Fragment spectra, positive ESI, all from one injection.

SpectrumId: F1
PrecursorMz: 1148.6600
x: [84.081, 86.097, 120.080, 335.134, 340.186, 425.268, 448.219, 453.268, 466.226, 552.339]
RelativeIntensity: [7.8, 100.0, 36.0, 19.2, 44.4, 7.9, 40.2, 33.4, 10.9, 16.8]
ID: Low-mass fragments fit 120.080 C8H10N+, 86.097 C5H12N+, 84.081 C5H10N+. Often a marker: 120.080 (phenylalanine immonium), 86.097 (leucine or isoleucine immonium); isomers are possible. RT = 11.9 min

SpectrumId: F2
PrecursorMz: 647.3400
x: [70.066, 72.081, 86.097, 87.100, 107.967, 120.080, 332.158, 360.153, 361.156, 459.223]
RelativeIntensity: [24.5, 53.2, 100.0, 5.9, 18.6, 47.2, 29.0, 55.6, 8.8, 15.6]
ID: Low-mass fragments fit 120.080 C8H10N+, 86.097 C5H12N+, 72.081 C4H10N+, 70.066 C4H8N+. Often a marker: 120.080 (phenylalanine immonium), 86.097 (leucine or isoleucine immonium), 70.066 (proline immonium); isomers are possible. RT = 11.9 min

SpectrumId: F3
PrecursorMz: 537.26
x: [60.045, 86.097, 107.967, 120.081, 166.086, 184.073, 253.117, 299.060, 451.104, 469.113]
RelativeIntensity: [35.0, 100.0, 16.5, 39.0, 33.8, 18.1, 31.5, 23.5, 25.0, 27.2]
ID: Low-mass fragments fit 120.081 C8H10N+, 86.097 C5H12N+, 60.045 C2H6NO+. Often a marker: 120.081 (phenylalanine immonium); isomers are possible. RT = 11.9 min

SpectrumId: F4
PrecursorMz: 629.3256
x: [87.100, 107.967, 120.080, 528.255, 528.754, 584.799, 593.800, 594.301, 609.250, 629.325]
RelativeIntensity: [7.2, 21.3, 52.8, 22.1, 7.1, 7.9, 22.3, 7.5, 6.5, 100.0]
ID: Low-mass fragments fit 120.080 C8H10N+. Often a marker: 120.080 (phenylalanine immonium); isomers are possible. RT = 11.9 min

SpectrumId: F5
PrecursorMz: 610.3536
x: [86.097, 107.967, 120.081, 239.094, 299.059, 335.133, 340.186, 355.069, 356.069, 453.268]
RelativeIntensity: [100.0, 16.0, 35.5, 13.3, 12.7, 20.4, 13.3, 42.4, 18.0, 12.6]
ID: Low-mass fragments fit 120.081 C8H10N+, 86.097 C5H12N+. Often a marker: 120.081 (phenylalanine immonium), 86.097 (leucine or isoleucine immonium); isomers are possible. RT = 11.9 min

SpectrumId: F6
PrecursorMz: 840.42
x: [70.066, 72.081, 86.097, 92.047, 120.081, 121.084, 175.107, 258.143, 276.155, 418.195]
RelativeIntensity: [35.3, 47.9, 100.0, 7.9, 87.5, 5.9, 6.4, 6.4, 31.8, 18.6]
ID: Low-mass fragments fit 120.081 C8H10N+, 86.097 C5H12N+, 72.081 C4H10N+, 70.066 C4H8N+. Often a marker: 120.081 (phenylalanine immonium), 86.097 (leucine or isoleucine immonium), 70.066 (proline immonium); isomers are possible. RT = 11.9 min

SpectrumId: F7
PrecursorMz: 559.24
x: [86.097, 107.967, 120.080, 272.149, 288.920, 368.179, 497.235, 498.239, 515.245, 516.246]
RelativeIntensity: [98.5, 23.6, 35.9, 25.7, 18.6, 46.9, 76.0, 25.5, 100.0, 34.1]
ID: Low-mass fragments fit 120.080 C8H10N+, 86.097 C5H12N+. Often a marker: 120.080 (phenylalanine immonium), 86.097 (leucine or isoleucine immonium); isomers are possible. RT = 11.9 min

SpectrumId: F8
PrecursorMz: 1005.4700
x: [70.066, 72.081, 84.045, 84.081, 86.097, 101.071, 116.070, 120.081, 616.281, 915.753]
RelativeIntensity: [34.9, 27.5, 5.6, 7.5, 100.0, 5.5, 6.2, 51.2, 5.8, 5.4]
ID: Low-mass fragments fit 120.081 C8H10N+, 116.070 C5H10NO2+, 101.071 C4H9N2O+, 86.097 C5H12N+, 84.081 C5H10N+, 84.045 C4H6NO+, 72.081 C4H10N+, 70.066 C4H8N+. Often a marker: 120.081 (phenylalanine immonium), 86.097 (leucine or isoleucine immonium), 70.066 (proline immonium); isomers are possible. RT = 12.0 min

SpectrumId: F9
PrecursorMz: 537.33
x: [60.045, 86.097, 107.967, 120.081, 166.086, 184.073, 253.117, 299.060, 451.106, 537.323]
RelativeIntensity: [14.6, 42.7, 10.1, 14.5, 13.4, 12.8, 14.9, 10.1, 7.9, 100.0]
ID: Low-mass fragments fit 120.081 C8H10N+, 86.097 C5H12N+, 60.045 C2H6NO+. Often a marker: 120.081 (phenylalanine immonium); isomers are possible. RT = 12.0 min

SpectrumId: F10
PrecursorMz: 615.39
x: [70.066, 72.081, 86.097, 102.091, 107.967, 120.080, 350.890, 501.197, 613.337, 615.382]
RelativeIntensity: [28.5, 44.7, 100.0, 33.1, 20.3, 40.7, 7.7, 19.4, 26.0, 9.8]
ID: Low-mass fragments fit 120.080 C8H10N+, 86.097 C5H12N+, 72.081 C4H10N+, 70.066 C4H8N+. Often a marker: 120.080 (phenylalanine immonium), 86.097 (leucine or isoleucine immonium), 70.066 (proline immonium); isomers are possible. RT = 12.0 min

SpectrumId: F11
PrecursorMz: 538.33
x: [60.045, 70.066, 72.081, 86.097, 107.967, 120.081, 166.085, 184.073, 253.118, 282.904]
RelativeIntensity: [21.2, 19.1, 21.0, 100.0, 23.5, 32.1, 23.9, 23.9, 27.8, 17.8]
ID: Low-mass fragments fit 120.081 C8H10N+, 86.097 C5H12N+, 72.081 C4H10N+, 70.066 C4H8N+, 60.045 C2H6NO+. Often a marker: 120.081 (phenylalanine immonium), 70.066 (proline immonium); isomers are possible. RT = 12.0 min

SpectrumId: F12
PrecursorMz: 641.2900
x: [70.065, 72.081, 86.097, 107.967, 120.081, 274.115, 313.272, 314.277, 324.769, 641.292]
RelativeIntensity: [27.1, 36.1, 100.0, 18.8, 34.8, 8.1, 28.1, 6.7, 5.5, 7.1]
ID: Low-mass fragments fit 120.081 C8H10N+, 86.097 C5H12N+, 72.081 C4H10N+, 70.065 C4H8N+. Often a marker: 120.081 (phenylalanine immonium), 86.097 (leucine or isoleucine immonium), 70.065 (proline immonium); isomers are possible. RT = 12.0 min

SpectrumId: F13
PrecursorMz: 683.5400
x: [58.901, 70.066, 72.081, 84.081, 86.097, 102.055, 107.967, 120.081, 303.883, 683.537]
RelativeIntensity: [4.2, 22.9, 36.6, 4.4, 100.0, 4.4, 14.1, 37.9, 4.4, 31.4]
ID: Low-mass fragments fit 120.081 C8H10N+, 86.097 C5H12N+, 72.081 C4H10N+, 70.066 C4H8N+. Often a marker: 120.081 (phenylalanine immonium), 86.097 (leucine or isoleucine immonium), 70.066 (proline immonium); isomers are possible. RT = 12.0 min

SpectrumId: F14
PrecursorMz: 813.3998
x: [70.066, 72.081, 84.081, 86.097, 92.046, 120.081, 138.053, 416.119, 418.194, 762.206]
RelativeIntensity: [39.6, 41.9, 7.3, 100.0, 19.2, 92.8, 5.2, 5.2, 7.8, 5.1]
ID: Low-mass fragments fit 120.081 C8H10N+, 86.097 C5H12N+, 84.081 C5H10N+, 72.081 C4H10N+, 70.066 C4H8N+. Often a marker: 120.081 (phenylalanine immonium), 86.097 (leucine or isoleucine immonium), 70.066 (proline immonium); isomers are possible. RT = 12.0 min

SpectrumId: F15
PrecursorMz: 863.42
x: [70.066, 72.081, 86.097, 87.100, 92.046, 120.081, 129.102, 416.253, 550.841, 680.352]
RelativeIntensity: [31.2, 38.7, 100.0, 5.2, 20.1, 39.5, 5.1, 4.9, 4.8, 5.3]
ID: Low-mass fragments fit 120.081 C8H10N+, 86.097 C5H12N+, 72.081 C4H10N+, 70.066 C4H8N+. Often a marker: 120.081 (phenylalanine immonium), 86.097 (leucine or isoleucine immonium), 70.066 (proline immonium); isomers are possible. RT = 12.0 min

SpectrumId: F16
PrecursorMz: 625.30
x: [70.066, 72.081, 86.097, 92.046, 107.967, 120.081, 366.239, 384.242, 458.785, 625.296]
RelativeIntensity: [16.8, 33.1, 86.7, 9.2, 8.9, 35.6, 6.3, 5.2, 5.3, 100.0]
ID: Low-mass fragments fit 120.081 C8H10N+, 86.097 C5H12N+, 72.081 C4H10N+, 70.066 C4H8N+. Often a marker: 120.081 (phenylalanine immonium), 86.097 (leucine or isoleucine immonium), 70.066 (proline immonium); isomers are possible. RT = 12.1 min

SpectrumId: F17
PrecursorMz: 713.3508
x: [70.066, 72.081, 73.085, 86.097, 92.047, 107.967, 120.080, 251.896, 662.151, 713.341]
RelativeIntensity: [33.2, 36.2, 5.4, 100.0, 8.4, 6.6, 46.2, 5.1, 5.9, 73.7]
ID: Low-mass fragments fit 120.080 C8H10N+, 86.097 C5H12N+, 72.081 C4H10N+, 70.066 C4H8N+. Often a marker: 120.080 (phenylalanine immonium), 86.097 (leucine or isoleucine immonium), 70.066 (proline immonium); isomers are possible. RT = 12.1 min

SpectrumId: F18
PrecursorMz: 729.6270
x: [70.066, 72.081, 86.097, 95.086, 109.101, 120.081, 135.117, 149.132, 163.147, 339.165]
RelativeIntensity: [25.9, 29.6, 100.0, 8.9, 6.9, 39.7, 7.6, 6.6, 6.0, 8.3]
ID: Low-mass fragments fit 149.132 C11H17+, 135.117 C10H15+, 120.081 C8H10N+, 109.101 C8H13+, 95.086 C7H11+, 86.097 C5H12N+, 72.081 C4H10N+, 70.066 C4H8N+. Often a marker: 120.081 (phenylalanine immonium), 86.097 (leucine or isoleucine immonium), 70.066 (proline immonium); isomers are possible. RT = 12.1 min

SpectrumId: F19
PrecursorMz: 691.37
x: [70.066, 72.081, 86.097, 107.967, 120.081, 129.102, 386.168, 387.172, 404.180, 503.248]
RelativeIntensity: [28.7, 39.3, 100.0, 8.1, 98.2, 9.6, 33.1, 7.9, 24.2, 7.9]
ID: Low-mass fragments fit 120.081 C8H10N+, 86.097 C5H12N+, 72.081 C4H10N+, 70.066 C4H8N+. Often a marker: 120.081 (phenylalanine immonium), 86.097 (leucine or isoleucine immonium), 70.066 (proline immonium); isomers are possible. RT = 12.1 min

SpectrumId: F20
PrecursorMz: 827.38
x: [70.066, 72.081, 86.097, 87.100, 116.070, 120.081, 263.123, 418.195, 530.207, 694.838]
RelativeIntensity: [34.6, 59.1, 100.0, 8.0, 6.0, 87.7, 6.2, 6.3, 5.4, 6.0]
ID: Low-mass fragments fit 120.081 C8H10N+, 116.070 C5H10NO2+, 86.097 C5H12N+, 72.081 C4H10N+, 70.066 C4H8N+. Often a marker: 120.081 (phenylalanine immonium), 86.097 (leucine or isoleucine immonium), 70.066 (proline immonium); isomers are possible. RT = 12.1 min

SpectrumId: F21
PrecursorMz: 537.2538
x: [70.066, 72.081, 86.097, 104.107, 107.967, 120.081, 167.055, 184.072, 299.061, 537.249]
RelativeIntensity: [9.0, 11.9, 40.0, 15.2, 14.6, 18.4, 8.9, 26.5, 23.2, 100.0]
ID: Low-mass fragments fit 120.081 C8H10N+, 104.107 C5H14NO+, 86.097 C5H12N+, 72.081 C4H10N+, 70.066 C4H8N+. Often a marker: 120.081 (phenylalanine immonium), 104.107 (choline), 70.066 (proline immonium); isomers are possible. RT = 12.1 min

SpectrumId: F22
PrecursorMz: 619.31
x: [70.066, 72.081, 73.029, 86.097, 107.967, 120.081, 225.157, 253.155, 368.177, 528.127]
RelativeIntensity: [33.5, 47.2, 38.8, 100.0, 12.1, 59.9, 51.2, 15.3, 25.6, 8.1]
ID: Low-mass fragments fit 120.081 C8H10N+, 86.097 C5H12N+, 73.029 C3H5O2+, 72.081 C4H10N+, 70.066 C4H8N+. Often a marker: 120.081 (phenylalanine immonium), 86.097 (leucine or isoleucine immonium), 70.066 (proline immonium); isomers are possible. RT = 12.1 min

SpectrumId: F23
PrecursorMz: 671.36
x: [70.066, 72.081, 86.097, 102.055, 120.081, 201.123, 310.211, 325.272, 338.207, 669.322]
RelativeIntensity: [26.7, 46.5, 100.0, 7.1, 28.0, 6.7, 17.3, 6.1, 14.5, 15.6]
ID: Low-mass fragments fit 120.081 C8H10N+, 102.055 C4H8NO2+, 86.097 C5H12N+, 72.081 C4H10N+, 70.066 C4H8N+. Often a marker: 120.081 (phenylalanine immonium), 86.097 (leucine or isoleucine immonium), 70.066 (proline immonium); isomers are possible. RT = 12.1 min

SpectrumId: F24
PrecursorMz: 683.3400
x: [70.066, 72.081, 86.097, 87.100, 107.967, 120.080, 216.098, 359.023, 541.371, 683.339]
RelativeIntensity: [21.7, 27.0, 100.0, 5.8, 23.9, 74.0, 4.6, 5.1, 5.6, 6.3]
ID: Low-mass fragments fit 120.080 C8H10N+, 86.097 C5H12N+, 72.081 C4H10N+, 70.066 C4H8N+. Often a marker: 120.080 (phenylalanine immonium), 86.097 (leucine or isoleucine immonium), 70.066 (proline immonium); isomers are possible. RT = 12.2 min

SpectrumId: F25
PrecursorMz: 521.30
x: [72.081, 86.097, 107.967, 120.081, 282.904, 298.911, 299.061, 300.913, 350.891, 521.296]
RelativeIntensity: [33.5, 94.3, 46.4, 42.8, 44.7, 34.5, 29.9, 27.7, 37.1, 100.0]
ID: Low-mass fragments fit 120.081 C8H10N+, 86.097 C5H12N+, 72.081 C4H10N+. Often a marker: 120.081 (phenylalanine immonium); isomers are possible. RT = 12.2 min

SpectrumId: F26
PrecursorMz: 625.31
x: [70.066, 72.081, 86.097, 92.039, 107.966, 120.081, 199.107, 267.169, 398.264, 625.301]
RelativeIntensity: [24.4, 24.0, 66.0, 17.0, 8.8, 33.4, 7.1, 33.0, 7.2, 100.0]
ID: Low-mass fragments fit 120.081 C8H10N+, 86.097 C5H12N+, 72.081 C4H10N+, 70.066 C4H8N+. Often a marker: 120.081 (phenylalanine immonium), 86.097 (leucine or isoleucine immonium), 70.066 (proline immonium); isomers are possible. RT = 12.2 min

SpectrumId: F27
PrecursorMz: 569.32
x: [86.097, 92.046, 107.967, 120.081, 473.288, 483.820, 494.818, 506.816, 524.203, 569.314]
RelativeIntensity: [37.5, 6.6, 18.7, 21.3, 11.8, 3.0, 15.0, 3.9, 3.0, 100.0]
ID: Low-mass fragments fit 120.081 C8H10N+, 86.097 C5H12N+. Often a marker: 120.081 (phenylalanine immonium), 86.097 (leucine or isoleucine immonium); isomers are possible. RT = 12.2 min

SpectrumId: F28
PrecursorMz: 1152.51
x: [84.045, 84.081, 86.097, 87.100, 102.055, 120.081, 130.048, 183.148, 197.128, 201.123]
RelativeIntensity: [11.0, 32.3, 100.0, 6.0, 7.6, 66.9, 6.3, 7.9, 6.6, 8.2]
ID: Low-mass fragments fit 120.081 C8H10N+, 102.055 C4H8NO2+, 86.097 C5H12N+, 84.081 C5H10N+, 84.045 C4H6NO+. Often a marker: 120.081 (phenylalanine immonium), 86.097 (leucine or isoleucine immonium), 84.081 (lysine or pipecolate immonium); isomers are possible. RT = 12.2 min

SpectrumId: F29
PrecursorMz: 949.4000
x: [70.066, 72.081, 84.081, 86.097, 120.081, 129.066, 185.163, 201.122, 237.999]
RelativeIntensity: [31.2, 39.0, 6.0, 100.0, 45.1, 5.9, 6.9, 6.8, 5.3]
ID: Low-mass fragments fit 129.066 C5H9N2O2+, 120.081 C8H10N+, 86.097 C5H12N+, 84.081 C5H10N+, 72.081 C4H10N+, 70.066 C4H8N+. Often a marker: 120.081 (phenylalanine immonium), 86.097 (leucine or isoleucine immonium), 70.066 (proline immonium); isomers are possible. RT = 12.2 min

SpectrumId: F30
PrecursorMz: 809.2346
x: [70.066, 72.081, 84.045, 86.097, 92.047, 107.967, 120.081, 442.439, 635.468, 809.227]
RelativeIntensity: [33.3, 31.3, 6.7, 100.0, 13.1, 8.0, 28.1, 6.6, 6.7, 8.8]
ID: Low-mass fragments fit 120.081 C8H10N+, 86.097 C5H12N+, 84.045 C4H6NO+, 72.081 C4H10N+, 70.066 C4H8N+. Often a marker: 120.081 (phenylalanine immonium), 86.097 (leucine or isoleucine immonium), 70.066 (proline immonium); isomers are possible. RT = 12.3 min

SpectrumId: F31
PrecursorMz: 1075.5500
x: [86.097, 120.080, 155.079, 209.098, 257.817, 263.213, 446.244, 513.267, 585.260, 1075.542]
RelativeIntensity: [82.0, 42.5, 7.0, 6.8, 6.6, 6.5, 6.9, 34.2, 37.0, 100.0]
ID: Low-mass fragments fit 120.080 C8H10N+, 86.097 C5H12N+. Often a marker: 120.080 (phenylalanine immonium), 86.097 (leucine or isoleucine immonium); isomers are possible. RT = 12.3 min

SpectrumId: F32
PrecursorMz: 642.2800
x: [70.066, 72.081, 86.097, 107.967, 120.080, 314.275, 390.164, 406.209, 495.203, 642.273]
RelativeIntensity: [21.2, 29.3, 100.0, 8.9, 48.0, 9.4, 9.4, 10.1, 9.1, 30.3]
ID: Low-mass fragments fit 86.097 C5H12N+, 72.081 C4H10N+, 70.066 C4H8N+. Often a marker: 70.066 (proline immonium); isomers are possible. RT = 12.3 min

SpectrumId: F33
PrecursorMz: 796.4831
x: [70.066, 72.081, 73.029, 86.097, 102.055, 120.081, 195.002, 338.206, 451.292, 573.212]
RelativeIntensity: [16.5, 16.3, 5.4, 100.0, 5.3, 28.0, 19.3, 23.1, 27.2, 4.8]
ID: Low-mass fragments fit 120.081 C8H10N+, 102.055 C4H8NO2+, 86.097 C5H12N+, 73.029 C3H5O2+, 72.081 C4H10N+, 70.066 C4H8N+. Often a marker: 120.081 (phenylalanine immonium), 86.097 (leucine or isoleucine immonium), 70.066 (proline immonium); isomers are possible. RT = 12.3 min

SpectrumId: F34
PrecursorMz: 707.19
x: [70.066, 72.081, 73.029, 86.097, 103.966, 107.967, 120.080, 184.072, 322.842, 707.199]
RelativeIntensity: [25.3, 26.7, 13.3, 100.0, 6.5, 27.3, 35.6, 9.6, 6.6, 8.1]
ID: Low-mass fragments fit 120.080 C8H10N+, 86.097 C5H12N+, 73.029 C3H5O2+, 72.081 C4H10N+, 70.066 C4H8N+. Often a marker: 120.080 (phenylalanine immonium), 70.066 (proline immonium); isomers are possible. RT = 12.4 min

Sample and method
Source: Nostoc punctiforme
MS platform: Q Exactive
Preparation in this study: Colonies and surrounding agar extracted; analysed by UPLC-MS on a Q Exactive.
Strain: ATCC 29133 (PCC 73102)
Genotype: wild type
Extract: agar surrounding colonies
Project: Nostoc punctiforme ATCC 29133
MassIVE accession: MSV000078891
